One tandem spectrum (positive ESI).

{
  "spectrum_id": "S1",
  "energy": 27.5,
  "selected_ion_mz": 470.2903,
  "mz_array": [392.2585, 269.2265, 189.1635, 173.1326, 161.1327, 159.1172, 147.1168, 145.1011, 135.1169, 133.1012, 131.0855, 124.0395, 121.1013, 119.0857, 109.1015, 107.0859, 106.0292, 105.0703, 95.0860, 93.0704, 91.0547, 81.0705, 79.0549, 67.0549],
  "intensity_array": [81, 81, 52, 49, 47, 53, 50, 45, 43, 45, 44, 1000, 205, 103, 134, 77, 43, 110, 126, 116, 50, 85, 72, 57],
  "ion": ["C26H34NO2+ (loss of C2H6O3)", "C20H29+", "C14H21+", "C13H17+", "C12H17+", "C12H15+", "C11H15+", "C11H13+", "C10H15+", "C10H13+", "C10H11+", "C6H6NO2+", "C9H13+", "C9H11+", "C8H13+", "C8H11+", "C6H4NO+", "C8H9+", "C7H11+", "C7H9+", "C7H7+", "C6H9+", "C6H7+", "C5H7+"]
}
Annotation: Ion C28H40NO5+, likely [M+H]+ of C28H39NO5; structure open. Likely class: Prenol lipids.

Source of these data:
Species named by the depositors: Scutellaria barbata
Acquired on: Q Exactive
Title: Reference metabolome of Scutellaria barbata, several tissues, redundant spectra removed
